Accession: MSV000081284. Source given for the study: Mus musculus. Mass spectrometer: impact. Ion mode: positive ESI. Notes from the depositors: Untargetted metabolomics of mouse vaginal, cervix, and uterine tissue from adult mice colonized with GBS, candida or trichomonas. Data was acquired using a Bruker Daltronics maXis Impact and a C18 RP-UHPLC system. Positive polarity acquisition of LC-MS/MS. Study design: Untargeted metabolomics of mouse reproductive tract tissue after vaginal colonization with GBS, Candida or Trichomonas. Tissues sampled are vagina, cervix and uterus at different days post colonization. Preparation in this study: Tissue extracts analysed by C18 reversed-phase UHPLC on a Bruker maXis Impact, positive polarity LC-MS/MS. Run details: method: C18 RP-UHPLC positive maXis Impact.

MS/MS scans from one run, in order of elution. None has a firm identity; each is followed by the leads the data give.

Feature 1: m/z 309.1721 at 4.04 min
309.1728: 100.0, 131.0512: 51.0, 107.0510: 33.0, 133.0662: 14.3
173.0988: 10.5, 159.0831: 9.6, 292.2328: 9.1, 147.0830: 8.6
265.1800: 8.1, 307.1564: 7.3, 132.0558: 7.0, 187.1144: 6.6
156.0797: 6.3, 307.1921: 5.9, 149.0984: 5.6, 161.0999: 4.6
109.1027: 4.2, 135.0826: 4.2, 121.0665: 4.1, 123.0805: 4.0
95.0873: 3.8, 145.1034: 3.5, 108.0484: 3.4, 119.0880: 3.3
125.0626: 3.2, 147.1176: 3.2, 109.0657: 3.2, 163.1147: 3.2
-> Small ions: 147.1176 C11H15+, 121.0665 C8H9O+, 109.1027 C8H13+. Formula: undetermined. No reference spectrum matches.

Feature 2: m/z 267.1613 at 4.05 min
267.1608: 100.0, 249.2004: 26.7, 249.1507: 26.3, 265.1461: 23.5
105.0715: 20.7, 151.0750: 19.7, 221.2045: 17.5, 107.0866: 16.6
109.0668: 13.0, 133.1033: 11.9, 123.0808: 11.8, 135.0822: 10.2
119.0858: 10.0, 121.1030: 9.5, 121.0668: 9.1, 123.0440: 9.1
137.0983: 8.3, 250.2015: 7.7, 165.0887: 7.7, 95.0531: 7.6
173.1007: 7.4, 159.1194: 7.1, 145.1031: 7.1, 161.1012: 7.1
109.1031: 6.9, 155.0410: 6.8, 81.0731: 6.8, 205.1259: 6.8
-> Neutral losses: H2O to 249.1507, C6H10O4 to 121.1030. Small ions: 145.1031 C11H13+, 135.0822 C9H11O+, 121.1030 C9H13+, 119.0858 C9H11+, 107.0866 C8H11+, 105.0715 C8H9+. Formula: undetermined. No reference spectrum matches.

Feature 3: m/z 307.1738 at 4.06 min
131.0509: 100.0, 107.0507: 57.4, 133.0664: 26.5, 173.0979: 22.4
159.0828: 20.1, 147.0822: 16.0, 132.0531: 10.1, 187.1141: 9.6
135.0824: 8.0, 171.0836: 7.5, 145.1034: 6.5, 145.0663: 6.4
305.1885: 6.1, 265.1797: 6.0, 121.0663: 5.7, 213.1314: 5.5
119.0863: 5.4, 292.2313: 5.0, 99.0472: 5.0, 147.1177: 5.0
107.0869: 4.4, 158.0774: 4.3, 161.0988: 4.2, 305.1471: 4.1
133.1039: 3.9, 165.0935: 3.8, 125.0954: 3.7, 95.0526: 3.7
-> Small ions: 121.0663 C8H9O+, 119.0863 C9H11+, 107.0507 C7H7O+. Formula: undetermined. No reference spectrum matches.

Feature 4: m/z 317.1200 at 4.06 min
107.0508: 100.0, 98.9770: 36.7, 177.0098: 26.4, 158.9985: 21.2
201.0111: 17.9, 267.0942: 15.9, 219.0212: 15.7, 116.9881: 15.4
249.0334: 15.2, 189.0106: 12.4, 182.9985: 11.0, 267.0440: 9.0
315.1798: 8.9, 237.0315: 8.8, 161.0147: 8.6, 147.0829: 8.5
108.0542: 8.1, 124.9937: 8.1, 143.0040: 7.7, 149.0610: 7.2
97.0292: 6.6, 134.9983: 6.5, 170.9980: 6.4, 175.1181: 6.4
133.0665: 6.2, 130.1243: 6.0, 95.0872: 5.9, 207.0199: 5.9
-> Small ions: 130.1243 C7H16NO+, 107.0508 C7H7O+, 95.0872 C7H11+. Formula: undetermined. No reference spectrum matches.

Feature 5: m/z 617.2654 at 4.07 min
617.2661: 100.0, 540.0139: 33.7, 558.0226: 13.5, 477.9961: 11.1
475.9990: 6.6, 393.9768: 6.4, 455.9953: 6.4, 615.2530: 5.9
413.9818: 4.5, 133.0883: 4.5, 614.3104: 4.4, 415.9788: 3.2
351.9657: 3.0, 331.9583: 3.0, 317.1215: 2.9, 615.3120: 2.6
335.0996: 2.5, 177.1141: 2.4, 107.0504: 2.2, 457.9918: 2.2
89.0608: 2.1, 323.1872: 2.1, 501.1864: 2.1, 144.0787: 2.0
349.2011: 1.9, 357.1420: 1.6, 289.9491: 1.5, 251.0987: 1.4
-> Small ions: 107.0504 C7H7O+, 89.0608 C4H9O2+. Formula: undetermined. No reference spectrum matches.

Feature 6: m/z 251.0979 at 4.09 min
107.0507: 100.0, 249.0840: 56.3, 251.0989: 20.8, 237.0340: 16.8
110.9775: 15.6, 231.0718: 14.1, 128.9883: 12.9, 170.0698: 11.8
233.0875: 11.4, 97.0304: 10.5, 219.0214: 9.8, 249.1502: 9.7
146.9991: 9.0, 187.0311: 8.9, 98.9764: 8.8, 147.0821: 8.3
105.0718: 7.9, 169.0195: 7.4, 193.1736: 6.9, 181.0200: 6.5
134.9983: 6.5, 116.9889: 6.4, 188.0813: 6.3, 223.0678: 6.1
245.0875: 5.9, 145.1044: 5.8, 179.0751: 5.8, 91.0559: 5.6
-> Neutral losses: H2O to 233.0875. Small ions: 107.0507 C7H7O+. Formula: undetermined. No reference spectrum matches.

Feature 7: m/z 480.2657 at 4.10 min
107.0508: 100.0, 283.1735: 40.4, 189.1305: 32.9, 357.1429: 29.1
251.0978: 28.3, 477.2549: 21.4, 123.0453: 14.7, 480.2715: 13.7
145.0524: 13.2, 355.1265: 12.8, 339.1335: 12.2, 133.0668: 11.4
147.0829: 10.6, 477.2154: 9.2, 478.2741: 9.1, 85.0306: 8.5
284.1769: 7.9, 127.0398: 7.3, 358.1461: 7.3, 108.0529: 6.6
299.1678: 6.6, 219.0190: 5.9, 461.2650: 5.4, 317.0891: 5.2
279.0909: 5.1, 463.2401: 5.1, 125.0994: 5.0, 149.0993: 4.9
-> Small ions: 123.0453 C7H7O2+, 107.0508 C7H7O+. Formula: undetermined. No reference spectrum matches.

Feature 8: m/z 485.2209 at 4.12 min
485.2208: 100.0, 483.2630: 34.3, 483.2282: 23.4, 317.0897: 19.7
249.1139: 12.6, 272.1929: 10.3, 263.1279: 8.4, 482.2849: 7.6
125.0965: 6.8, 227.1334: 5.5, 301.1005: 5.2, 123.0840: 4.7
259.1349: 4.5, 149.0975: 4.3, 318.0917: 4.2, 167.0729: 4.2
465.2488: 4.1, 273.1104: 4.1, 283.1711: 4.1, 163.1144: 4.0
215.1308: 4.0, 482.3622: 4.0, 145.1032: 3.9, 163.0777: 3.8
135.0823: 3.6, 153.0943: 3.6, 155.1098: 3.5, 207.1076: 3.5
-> Small ions: 149.0975 C10H13O+, 135.0823 C9H11O+. Formula: undetermined. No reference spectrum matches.

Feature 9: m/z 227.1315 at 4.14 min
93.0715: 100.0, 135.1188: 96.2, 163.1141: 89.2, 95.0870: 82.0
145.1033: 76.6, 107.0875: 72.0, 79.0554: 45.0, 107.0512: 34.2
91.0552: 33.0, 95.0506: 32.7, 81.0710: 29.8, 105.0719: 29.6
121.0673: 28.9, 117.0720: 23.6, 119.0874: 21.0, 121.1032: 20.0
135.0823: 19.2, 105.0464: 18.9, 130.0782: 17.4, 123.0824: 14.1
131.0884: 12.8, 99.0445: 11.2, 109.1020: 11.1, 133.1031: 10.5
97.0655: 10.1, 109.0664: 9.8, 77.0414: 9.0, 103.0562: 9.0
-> Small ions: 135.0823 C9H11O+, 109.1020 C8H13+, 95.0870 C7H11+, 93.0715 C7H9+, 91.0552 C7H7+, 81.0710 C6H9+, 79.0554 C6H7+. Possible markers: 91.0552 (benzyl or tropylium). Formula: undetermined. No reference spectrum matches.

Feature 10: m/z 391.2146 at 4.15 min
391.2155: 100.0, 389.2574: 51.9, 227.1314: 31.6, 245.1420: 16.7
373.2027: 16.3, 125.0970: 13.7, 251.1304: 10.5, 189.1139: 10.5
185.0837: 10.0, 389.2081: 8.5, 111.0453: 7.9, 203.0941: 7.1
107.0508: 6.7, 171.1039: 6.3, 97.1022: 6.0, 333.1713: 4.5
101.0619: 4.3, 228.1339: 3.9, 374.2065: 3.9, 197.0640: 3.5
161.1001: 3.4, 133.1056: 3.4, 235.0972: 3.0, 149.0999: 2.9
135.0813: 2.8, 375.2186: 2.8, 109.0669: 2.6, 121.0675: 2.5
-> Small ions: 111.0453 C6H7O2+, 107.0508 C7H7O+, 97.1022 C7H13+. Formula: undetermined. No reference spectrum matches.

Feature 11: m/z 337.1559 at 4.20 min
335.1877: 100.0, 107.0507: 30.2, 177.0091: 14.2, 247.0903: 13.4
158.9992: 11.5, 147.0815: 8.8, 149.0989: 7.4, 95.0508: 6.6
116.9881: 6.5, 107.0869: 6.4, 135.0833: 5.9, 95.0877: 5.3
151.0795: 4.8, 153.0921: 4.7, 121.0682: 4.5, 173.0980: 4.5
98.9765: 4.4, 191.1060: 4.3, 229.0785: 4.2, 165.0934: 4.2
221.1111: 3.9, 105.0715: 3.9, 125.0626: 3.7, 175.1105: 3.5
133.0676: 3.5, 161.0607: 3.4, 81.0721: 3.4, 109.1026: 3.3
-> Small ions: 107.0869 C8H11+, 107.0507 C7H7O+, 95.0508 C6H7O+. Formula: undetermined. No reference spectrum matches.

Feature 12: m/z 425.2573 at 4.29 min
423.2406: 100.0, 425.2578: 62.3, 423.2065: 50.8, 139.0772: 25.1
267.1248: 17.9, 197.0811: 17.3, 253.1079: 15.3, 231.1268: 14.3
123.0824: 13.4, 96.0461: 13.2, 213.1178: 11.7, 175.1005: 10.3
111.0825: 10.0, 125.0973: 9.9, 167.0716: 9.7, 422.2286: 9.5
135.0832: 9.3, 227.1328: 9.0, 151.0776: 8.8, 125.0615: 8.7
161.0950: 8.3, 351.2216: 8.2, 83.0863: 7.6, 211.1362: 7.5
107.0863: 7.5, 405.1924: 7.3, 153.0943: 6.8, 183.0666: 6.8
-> Small ions: 139.0772 C8H11O2+, 125.0973 C8H13O+, 125.0615 C7H9O2+, 107.0863 C8H11+, 83.0863 C6H11+. Formula: undetermined. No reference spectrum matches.

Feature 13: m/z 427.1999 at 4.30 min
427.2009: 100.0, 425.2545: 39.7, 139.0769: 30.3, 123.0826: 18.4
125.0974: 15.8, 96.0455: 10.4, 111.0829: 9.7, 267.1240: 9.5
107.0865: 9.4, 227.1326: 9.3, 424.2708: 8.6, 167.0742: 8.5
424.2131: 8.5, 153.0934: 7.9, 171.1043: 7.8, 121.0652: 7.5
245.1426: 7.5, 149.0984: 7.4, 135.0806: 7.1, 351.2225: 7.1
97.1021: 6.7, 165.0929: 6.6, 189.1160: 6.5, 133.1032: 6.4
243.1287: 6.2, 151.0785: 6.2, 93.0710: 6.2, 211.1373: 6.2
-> Small ions: 165.0929 C10H13O2+, 125.0974 C8H13O+, 107.0865 C8H11+, 97.1021 C7H13+, 96.0455 C5H6NO+, 93.0710 C7H9+. Formula: undetermined. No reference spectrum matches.

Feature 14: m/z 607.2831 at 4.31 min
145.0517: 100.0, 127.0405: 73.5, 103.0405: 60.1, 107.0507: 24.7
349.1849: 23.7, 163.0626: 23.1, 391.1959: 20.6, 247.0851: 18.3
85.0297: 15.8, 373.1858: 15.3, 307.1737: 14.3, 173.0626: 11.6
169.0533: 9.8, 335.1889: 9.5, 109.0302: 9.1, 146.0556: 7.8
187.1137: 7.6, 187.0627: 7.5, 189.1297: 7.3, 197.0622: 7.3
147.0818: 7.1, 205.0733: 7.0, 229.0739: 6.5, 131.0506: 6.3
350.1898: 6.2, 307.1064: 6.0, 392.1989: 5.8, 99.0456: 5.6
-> Small ions: 127.0405 C6H7O3+, 107.0507 C7H7O+, 103.0405 C4H7O3+, 99.0456 C5H7O2+, 85.0297 C4H5O2+. Formula: undetermined. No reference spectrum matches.

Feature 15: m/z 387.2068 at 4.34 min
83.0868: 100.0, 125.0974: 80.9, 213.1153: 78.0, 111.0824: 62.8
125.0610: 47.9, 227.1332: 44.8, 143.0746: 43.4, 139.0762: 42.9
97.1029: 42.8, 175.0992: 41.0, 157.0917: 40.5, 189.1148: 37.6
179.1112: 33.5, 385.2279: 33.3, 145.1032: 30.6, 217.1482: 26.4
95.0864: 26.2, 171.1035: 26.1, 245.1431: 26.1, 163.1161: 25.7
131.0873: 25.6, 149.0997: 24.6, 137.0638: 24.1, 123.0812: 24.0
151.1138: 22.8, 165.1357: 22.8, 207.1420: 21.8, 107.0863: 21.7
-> Small ions: 131.0873 C10H11+, 125.0974 C8H13O+, 125.0610 C7H9O2+, 107.0863 C8H11+, 97.1029 C7H13+, 95.0864 C7H11+, 83.0868 C6H11+. Formula: undetermined. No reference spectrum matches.

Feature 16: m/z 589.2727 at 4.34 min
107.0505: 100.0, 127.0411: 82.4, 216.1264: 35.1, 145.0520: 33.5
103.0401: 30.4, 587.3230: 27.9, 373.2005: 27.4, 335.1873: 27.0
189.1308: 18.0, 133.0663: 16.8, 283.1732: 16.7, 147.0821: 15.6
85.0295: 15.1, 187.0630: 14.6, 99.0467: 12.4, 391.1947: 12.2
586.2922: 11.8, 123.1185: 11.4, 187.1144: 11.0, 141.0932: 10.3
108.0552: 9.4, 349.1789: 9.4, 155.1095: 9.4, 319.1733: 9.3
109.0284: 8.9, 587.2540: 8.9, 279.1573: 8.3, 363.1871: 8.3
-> Small ions: 123.1185 C9H15+, 107.0505 C7H7O+, 103.0401 C4H7O3+, 85.0295 C4H5O2+. Formula: undetermined. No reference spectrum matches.

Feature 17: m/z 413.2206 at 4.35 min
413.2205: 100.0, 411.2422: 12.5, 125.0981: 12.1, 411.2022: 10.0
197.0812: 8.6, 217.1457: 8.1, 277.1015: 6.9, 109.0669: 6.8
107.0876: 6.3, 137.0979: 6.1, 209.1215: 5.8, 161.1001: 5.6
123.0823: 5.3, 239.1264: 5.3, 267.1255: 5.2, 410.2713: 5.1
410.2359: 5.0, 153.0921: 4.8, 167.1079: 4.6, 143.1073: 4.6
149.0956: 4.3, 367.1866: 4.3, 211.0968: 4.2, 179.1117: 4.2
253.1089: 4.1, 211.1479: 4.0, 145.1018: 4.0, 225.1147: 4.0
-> Small ions: 145.1018 C11H13+, 137.0979 C9H13O+. Formula: undetermined. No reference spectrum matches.

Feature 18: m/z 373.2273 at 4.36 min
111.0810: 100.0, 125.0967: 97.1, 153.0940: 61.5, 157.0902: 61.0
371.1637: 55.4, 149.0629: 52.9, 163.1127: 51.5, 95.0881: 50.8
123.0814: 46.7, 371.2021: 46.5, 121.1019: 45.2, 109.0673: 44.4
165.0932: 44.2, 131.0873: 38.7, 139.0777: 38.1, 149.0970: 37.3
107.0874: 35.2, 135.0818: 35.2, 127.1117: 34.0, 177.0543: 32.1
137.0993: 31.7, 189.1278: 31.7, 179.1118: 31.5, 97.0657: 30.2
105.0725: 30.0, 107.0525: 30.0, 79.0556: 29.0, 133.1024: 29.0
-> Small ions: 135.0818 C9H11O+, 133.1024 C10H13+, 131.0873 C10H11+, 121.1019 C9H13+, 79.0556 C6H7+. Formula: undetermined. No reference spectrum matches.

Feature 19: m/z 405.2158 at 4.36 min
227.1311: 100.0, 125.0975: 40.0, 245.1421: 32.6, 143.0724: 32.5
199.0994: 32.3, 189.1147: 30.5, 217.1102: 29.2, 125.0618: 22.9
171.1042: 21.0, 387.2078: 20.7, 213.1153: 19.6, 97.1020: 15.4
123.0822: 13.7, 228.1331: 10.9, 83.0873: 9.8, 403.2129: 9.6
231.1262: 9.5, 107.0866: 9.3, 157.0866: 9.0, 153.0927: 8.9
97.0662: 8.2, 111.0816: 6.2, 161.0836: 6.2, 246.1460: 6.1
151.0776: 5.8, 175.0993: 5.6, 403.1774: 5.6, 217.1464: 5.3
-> Neutral losses: H2O to 387.2078. Small ions: 125.0975 C8H13O+, 123.0822 C8H11O+, 111.0816 C7H11O+, 107.0866 C8H11+, 97.1020 C7H13+, 97.0662 C6H9O+. Formula: undetermined. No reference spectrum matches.
